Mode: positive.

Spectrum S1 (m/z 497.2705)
497.2706 32 C22H37N6O7+ (precursor)
268.1652 5 C13H22N3O3+
230.1131 100 C9H16N3O4+
155.0813 25 C7H11N2O2+
127.0863 33 C6H11N2O+
70.0648 28 C4H8N+
ID: [M+H]+ of C22H36N6O7; a weak lead is CCC(C)C(NC(=O)C1CCCN1C(=O)CN)C(=O)N1CCCC1C(=O)NC(CC(N)=O)C(=O)O or something close to it. Likely class: Polypeptides. (p = 0.52). tR 1.9 min.
Structure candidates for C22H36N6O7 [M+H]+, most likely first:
CCC(C)C(NC(=O)C1CCCN1C(=O)CN)C(=O)N1CCCC1C(=O)NC(CC(N)=O)C(=O)O (20%)
CC(C)CC(NC(=O)C1CCCN1C(=O)CN)C(=O)N1CCCC1C(=O)NC(CC(N)=O)C(=O)O (in silico) (6%)
something else (74%)

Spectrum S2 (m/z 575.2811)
575.2823 100 C27H39N6O8+ (precursor)
331.1611 29 C13H23N4O6+
314.1705 16 C14H24N3O5+
266.1241 11
245.1282 11 C14H17N2O2+
235.1182 11
226.1184 17 C10H16N3O3+
217.1196 27 C10H13N6+
198.1230 6 C9H16N3O2+
167.1172 3 C9H15N2O+
126.0549 8 C6H8NO2+
120.0804 36 C8H10N+
110.0712 13 C5H8N3+
101.0706 9 C4H9N2O+
84.0446 5 C4H6NO+
70.0648 44 C4H8N+
ID: [M+H]+ of C27H38N6O8; probably NC(=O)CCC(NC(=O)C1CCCN1C(=O)C1CCCN1C(=O)C(N)Cc1ccccc1)C(=O)NC(CO)C(=O)O or a near isomer. Likely class: Polypeptides. (p = 0.74). tR 1.6 min.
Structure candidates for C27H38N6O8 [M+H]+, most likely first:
NC(=O)CCC(NC(=O)C1CCCN1C(=O)C1CCCN1C(=O)C(N)Cc1ccccc1)C(=O)NC(CO)C(=O)O (74%)
something else (26%)

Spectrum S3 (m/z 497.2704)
497.2702 36 C22H37N6O7+ (precursor)
230.1127 100 C9H16N3O4+
155.0810 29 C7H11N2O2+
127.0863 30 C6H11N2O+
70.0648 31 C4H8N+
ID: [M+H]+ of C22H36N6O7; a weak lead is CCC(C)C(NC(=O)C1CCCN1C(=O)CN)C(=O)N1CCCC1C(=O)NC(CC(N)=O)C(=O)O or something close to it. (p = 0.52). tR 1.9 min.
Structure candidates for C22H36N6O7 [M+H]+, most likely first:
CCC(C)C(NC(=O)C1CCCN1C(=O)CN)C(=O)N1CCCC1C(=O)NC(CC(N)=O)C(=O)O (20%)
CC(C)CC(NC(=O)C1CCCN1C(=O)CN)C(=O)N1CCCC1C(=O)NC(CC(N)=O)C(=O)O (in silico) (6%)
something else (74%)

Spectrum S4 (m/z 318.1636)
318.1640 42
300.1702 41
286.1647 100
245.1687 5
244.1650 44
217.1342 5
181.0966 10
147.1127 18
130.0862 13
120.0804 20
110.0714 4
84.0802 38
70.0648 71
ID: Losses from the precursor: C2H2O3 to 244.1650. Small ions: 120.0804 C8H10N+, 84.0802 C5H10N+, 70.0648 C4H8N+. Formula: undetermined. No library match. tR 1.5 min.

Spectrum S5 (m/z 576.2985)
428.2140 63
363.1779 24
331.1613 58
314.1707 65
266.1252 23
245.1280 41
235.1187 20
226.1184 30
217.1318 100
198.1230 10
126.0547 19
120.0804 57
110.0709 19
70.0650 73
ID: Small ions: 120.0804 C8H10N+, 70.0650 C4H8N+. Formula: undetermined. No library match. tR 1.9 min.

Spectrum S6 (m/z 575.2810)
575.2819 100 C27H39N6O8+ (precursor)
428.2137 14
331.1607 32 C13H23N4O6+
314.1698 16 C14H24N3O5+
266.1245 13
249.0964 4
245.1277 12 C14H17N2O2+
235.1176 13
226.1183 20 C10H16N3O3+
217.1199 32
198.1231 6 C9H16N3O2+
155.0917 9 C6H11N4O+
126.0542 10 C6H8NO2+
120.0802 33 C8H10N+
110.0712 15 C5H8N3+
70.0646 53 C4H8N+
ID: [M+H]+ of C27H38N6O8; probably NC(=O)CCC(NC(=O)C1CCCN1C(=O)C1CCCN1C(=O)C(N)Cc1ccccc1)C(=O)NC(CO)C(=O)O or a near isomer. Likely class: Polypeptides. (p = 0.75). tR 1.7 min.
Structure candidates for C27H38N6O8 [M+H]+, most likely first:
NC(=O)CCC(NC(=O)C1CCCN1C(=O)C1CCCN1C(=O)C(N)Cc1ccccc1)C(=O)NC(CO)C(=O)O (75%)
something else (25%)

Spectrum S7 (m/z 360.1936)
360.1954 93 C16H30N3O4S+ (precursor)
229.1546 100 C11H21N2O3+ loss of C5H9NOS
201.1052 10 C9H17N2OS+ loss of C7H13NO3
104.0524 25 C4H10NS+
70.0648 69 C4H8N+
ID: Ion C16H30N3O4S+, likely [M+H]+ of C16H29N3O4S; structure open. (p = 0.88). tR 2.5 min.
Structure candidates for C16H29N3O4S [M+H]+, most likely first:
Met-Pro-Leu, CSCCC(N)C(=O)N1CCCC1C(=O)NC(CC(C)C)C(=O)O (20%)
Met-Pro-Ile, CCC(C)C(NC(=O)C1CCCN1C(=O)C(N)CCSC)C(=O)O (17%)
something else (63%)

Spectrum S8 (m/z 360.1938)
360.1944 88 C16H30N3O4S+ (precursor)
245.1286 10 C14H17N2O2+ loss of C2H13NO2S
229.1538 100 C11H21N2O3+ loss of C5H9NOS
120.0800 4 C8H10N+
104.0523 27 C4H10NS+
70.0646 65 C4H8N+
ID: Ion C16H30N3O4S+, likely [M+H]+ of C16H29N3O4S; structure open. A better scan would help confirm this. (p = 0.81). tR 2.2 min.
Structure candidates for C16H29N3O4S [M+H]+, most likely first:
Met-Pro-Leu, CSCCC(N)C(=O)N1CCCC1C(=O)NC(CC(C)C)C(=O)O (16%)
Met-Pro-Ile, CCC(C)C(NC(=O)C1CCCN1C(=O)C(N)CCSC)C(=O)O (13%)
something else (71%)

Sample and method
Organism: Burkholderia ambifaria
Instrument: impact II
This injection: extract: solid-phase extraction; time: 48 h; strain: HI4274; treatment: untreated control; medium: LB
Project: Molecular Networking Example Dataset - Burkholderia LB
Keywords: Burkholderia, ornibactin
MassIVE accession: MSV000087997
